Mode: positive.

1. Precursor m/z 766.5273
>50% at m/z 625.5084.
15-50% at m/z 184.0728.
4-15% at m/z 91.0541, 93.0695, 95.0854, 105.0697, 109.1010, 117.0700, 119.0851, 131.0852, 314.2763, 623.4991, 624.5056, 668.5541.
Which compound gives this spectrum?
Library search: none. Formula: undetermined. Mass differences fit C2H8NO4P to 625.5084. By mass alone: 131.0852 C10H11+, 119.0851 C9H11+, 117.0700 C9H9+, 109.1010 C8H13+, 105.0697 C8H9+, 95.0854 C7H11+, 93.0695 C7H9+, 91.0541 C7H7+. Elutes at 3115 s.

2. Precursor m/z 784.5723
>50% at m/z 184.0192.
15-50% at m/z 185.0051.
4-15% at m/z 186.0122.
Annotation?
Tentative composition C44H81NO8P+. The selected precursor is its M+2 isotope peak. Elutes at 3071 s.

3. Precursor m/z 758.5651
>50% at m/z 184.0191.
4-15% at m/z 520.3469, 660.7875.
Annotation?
Tentative composition C42H81NO8P+. This scan alone may not settle the call. Elutes at 3067 s.

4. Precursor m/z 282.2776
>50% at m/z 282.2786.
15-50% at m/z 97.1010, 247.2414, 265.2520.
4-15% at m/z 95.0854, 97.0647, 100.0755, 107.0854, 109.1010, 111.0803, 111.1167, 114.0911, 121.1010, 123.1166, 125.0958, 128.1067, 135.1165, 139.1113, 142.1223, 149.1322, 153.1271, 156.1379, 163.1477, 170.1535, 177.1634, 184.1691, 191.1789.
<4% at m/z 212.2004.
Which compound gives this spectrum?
Tentatively the lipid FA 18:1 amide (C18H35NO, [M+H]+). Estimated probability 0.50. Elutes at 3048 s.
Annotated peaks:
- 95.0854: C7H11+
- 97.0647: C6H9O+
- 97.1010: C7H13+
- 100.0755: C5H10NO+
- 107.0854: C8H11+
- 109.1010: C8H13+
- 111.0803: C7H11O+
- 111.1167: C8H15+
- 114.0911: C6H12NO+
- 121.1010: C9H13+
- 123.1166: C9H15+
- 125.0958: C8H13O+
- 128.1067: C7H14NO+
- 135.1165: C10H15+
- 139.1113: C9H15O+
- 142.1223: C8H16NO+
- 149.1322: C11H17+
- 153.1271: C10H17O+
- 156.1379: C9H18NO+
- 170.1535: C10H20NO+
- 184.1691: C11H22NO+ loss of C7H14
- 212.2004: C13H26NO+ loss of C5H10
- 247.2414: C18H31+ loss of H2O + NH3
- 265.2520: C18H33O+ loss of NH3
- 282.2786: C18H36NO+ precursor

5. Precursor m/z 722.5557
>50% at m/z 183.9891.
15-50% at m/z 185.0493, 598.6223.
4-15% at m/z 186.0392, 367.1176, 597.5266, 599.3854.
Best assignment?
Tentative composition C39H79NO8P+. The selected precursor is its M+2 isotope peak. Elutes at 3126 s.

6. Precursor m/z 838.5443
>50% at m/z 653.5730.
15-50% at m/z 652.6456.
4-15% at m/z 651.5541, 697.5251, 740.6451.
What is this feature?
Tentatively the lipid PS 40:6 (C46H78NO10P, [M+H]+). The selected precursor is its M+2 isotope peak. Estimated probability 0.63. Elutes at 3061 s.

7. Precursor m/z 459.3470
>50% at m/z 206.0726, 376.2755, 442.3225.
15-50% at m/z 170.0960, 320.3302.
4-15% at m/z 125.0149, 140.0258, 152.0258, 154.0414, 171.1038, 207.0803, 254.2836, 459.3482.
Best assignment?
Tentative composition C29H48ClN2+. Estimated probability 0.50. Elutes at 3086 s.
Annotated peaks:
- 125.0149: C7H6Cl+
- 140.0258: C7H7ClN+
- 152.0258: C8H7ClN+
- 154.0414: C8H9ClN+
- 170.0960: C12H12N+
- 206.0726: C12H13ClN+
- 254.2836: C17H36N+
- 320.3302: C22H42N+
- 376.2755: C24H39ClN+ loss of C5H9N
- 442.3225: C29H45ClN+ loss of NH3
- 459.3482: C29H48ClN2+ precursor

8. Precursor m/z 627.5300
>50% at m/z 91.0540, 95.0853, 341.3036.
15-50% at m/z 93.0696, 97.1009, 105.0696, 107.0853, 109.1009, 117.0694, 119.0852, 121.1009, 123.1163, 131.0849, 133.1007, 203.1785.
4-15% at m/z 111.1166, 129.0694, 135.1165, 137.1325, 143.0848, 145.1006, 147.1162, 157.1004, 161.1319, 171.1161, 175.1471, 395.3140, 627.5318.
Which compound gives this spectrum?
Tentative composition C41H71O4+. Elutes at 3100 s.
Annotated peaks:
- 91.0540: C7H7+
- 93.0696: C7H9+
- 95.0853: C7H11+
- 97.1009: C7H13+
- 105.0696: C8H9+
- 107.0853: C8H11+
- 109.1009: C8H13+
- 111.1166: C8H15+
- 117.0694: C9H9+
- 119.0852: C9H11+
- 121.1009: C9H13+
- 123.1163: C9H15+
- 129.0694: C10H9+
- 131.0849: C10H11+
- 133.1007: C10H13+
- 135.1165: C10H15+
- 137.1325: C10H17+
- 143.0848: C11H11+
- 145.1006: C11H13+
- 147.1162: C11H15+
- 157.1004: C12H13+
- 161.1319: C12H17+
- 171.1161: C13H15+
- 175.1471: C13H19+
- 203.1785: C15H23+
- 341.3036: C21H41O3+
- 395.3140: C24H43O4+
- 627.5318: C41H71O4+ precursor

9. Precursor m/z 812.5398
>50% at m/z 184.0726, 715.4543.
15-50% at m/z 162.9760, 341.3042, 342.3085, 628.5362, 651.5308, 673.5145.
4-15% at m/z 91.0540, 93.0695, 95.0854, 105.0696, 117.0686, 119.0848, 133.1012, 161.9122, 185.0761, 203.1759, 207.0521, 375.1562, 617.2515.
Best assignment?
C44H79NO10P+; most likely C44H78NO10P as [M+H]+. No structure assigned. Likely class: Glycerophospholipids. Estimated probability 0.94. Elutes at 3079 s.
Annotated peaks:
- 91.0540: C7H7+
- 93.0695: C7H9+
- 95.0854: C7H11+
- 105.0696: C8H9+
- 119.0848: C9H11+
- 133.1012: C10H13+
- 184.0726: C5H15NO4P+
- 341.3042: C21H41O3+
- 375.1562: C17H28O7P+
- 673.5145: C38H74O7P+
- 715.4543: C38H68O10P+ loss of C6H11N

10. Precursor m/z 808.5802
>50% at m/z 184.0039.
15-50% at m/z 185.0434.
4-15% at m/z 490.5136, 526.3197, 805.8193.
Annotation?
Tentative composition C46H83NO8P+. This scan alone may not settle the call. Elutes at 3105 s.

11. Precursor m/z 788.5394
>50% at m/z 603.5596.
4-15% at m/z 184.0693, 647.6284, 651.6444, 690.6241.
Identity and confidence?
Tentative composition C42H79NO10P+. Estimated probability 0.74. Elutes at 3085 s.

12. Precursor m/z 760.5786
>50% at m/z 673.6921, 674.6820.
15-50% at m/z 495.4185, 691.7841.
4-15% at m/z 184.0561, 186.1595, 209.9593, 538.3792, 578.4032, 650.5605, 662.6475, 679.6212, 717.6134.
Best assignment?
Tentative composition C42H83NO8P+. This scan alone may not settle the call. Elutes at 3070 s.

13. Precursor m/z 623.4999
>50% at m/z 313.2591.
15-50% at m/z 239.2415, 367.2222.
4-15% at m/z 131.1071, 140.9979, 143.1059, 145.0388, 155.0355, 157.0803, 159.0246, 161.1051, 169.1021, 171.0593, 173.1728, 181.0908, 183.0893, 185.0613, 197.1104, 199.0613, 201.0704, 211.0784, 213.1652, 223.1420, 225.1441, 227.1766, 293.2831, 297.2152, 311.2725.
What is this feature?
Composition C41H67O4+; not identified further. This scan alone may not settle the call. Much of the strong signal is not assigned to this ion. Elutes at 3119 s.

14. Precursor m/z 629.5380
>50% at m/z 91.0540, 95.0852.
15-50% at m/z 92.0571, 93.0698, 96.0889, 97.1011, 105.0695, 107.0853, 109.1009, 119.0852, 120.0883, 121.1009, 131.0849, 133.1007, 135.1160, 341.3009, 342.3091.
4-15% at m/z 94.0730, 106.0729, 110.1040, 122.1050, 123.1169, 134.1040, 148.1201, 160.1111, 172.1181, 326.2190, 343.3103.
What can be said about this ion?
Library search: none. Formula: undetermined. By mass alone: 172.1181 C6H14N5O+, 160.1111 C11H14N+, 135.1160 C10H15+, 133.1007 C10H13+, 131.0849 C10H11+, 123.1169 C9H15+, 121.1009 C9H13+, 119.0852 C9H11+, 109.1009 C8H13+, 107.0853 C8H11+, 105.0695 C8H9+, 97.1011 C7H13+, 95.0852 C7H11+, 93.0698 C7H9+, 91.0540 C7H7+. Commonly read as 91.0540 (benzyl or tropylium), though other structures fit. Elutes at 3065 s.

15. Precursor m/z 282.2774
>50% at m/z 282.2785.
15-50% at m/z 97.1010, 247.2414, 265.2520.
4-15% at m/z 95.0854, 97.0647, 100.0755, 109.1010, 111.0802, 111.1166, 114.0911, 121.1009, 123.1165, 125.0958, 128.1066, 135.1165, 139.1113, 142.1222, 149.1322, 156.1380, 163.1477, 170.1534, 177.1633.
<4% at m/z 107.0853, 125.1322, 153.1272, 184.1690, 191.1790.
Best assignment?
Tentatively the lipid FA 18:1 amide (C18H35NO, [M+H]+). Estimated probability 0.51. Elutes at 3110 s.
Annotated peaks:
- 95.0854: C7H11+
- 97.0647: C6H9O+
- 97.1010: C7H13+
- 100.0755: C5H10NO+
- 107.0853: C8H11+
- 109.1010: C8H13+
- 111.0802: C7H11O+
- 111.1166: C8H15+
- 114.0911: C6H12NO+
- 121.1009: C9H13+
- 123.1165: C9H15+
- 125.0958: C8H13O+
- 125.1322: C9H17+
- 128.1066: C7H14NO+
- 135.1165: C10H15+
- 139.1113: C9H15O+
- 142.1222: C8H16NO+
- 149.1322: C11H17+
- 153.1272: C10H17O+
- 156.1380: C9H18NO+
- 170.1534: C10H20NO+
- 184.1690: C11H22NO+ loss of C7H14
- 247.2414: C18H31+ loss of H2O + NH3
- 265.2520: C18H33O+ loss of NH3
- 282.2785: C18H36NO+ precursor

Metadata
Organism or sample type: Mus musculus
Acquired on: LTQ Orbitrap Velos
Strain: C57BL/6J
Treatment: mock (PBS)
Extract: MPLEx chloroform/methanol, lipid phase
Time: 4 days
Material: brain cortex
Method: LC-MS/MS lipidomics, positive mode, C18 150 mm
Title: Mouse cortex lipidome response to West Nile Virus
